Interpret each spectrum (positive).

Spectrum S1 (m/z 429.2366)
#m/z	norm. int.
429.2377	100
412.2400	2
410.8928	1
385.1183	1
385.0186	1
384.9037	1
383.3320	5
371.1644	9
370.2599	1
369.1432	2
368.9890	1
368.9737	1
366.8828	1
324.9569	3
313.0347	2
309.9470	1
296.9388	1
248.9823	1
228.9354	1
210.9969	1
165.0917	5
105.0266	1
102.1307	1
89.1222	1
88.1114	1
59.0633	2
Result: By mass alone: 165.0917 C10H13O2+, 88.1114 C5H14N+. Retention 12.4 min.

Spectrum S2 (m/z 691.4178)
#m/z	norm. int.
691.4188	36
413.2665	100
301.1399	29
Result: Tentative composition C40H60NaO8+. Retention 11.7 min.
Peak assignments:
691.4188 C40H60NaO8+ (precursor)
301.1399 C16H22NaO4+

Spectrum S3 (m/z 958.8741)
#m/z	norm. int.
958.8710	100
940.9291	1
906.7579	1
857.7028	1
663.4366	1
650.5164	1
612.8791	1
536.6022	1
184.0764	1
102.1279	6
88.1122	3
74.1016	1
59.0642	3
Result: By mass alone: 102.1279 C6H16N+, 88.1122 C5H14N+. Retention 10.5 min.

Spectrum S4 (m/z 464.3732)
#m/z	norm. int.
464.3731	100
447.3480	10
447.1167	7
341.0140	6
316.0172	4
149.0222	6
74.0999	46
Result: Tentative composition C28H50NO4+. A better scan would help confirm this. Retention 11.7 min.

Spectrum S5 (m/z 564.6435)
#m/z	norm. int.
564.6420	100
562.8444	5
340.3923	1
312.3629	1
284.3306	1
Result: Tentative composition C39H82N+. Retention 10.7 min.

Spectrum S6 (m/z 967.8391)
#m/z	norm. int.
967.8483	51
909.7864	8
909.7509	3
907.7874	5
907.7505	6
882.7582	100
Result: Tentative composition C61H111N2O6+. This ion alone may not settle the call. Retention 10.6 min.

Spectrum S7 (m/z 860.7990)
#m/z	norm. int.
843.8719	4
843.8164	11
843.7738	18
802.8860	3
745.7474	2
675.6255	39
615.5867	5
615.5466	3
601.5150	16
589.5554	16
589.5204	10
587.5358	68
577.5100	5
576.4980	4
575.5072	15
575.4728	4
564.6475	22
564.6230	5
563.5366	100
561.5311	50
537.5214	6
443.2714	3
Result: Tentative composition C55H104NO5+. The selected precursor is its M+2 isotope peak. Retention 10.8 min.

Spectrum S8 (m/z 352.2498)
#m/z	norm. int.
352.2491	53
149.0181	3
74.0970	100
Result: Tentative composition C20H34NO4+. Retention 11.3 min.
Peak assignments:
352.2491 C20H34NO4+ (precursor)
74.0970 C4H12N+

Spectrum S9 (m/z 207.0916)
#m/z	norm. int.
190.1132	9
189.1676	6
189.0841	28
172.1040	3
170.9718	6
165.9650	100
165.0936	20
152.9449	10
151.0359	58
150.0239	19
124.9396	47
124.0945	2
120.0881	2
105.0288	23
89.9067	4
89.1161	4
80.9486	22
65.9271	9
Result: Reads as inorganic or metal-containing ion. A better scan would help confirm this. Retention 11.6 min.

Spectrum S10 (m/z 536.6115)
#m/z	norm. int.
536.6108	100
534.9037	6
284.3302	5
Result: Ion C37H78N+, likely [M]+ of C37H78N; structure open. Retention 10.3 min.

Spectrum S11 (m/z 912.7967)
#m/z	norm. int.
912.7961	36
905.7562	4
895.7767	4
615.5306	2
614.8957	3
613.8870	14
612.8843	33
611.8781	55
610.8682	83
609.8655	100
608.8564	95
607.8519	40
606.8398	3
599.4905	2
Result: Tentative composition C58H104NO6+. The selected precursor is its M+2 isotope peak. Retention 10.4 min.

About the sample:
Species: Mus musculus
Study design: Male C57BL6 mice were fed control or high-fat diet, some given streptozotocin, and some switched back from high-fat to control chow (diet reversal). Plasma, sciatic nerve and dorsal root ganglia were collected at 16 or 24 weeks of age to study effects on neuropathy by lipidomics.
Treatment: high-fat diet
Strain: C57BL/6
Time: 16 weeks of age
Material: dorsal root ganglia
Title: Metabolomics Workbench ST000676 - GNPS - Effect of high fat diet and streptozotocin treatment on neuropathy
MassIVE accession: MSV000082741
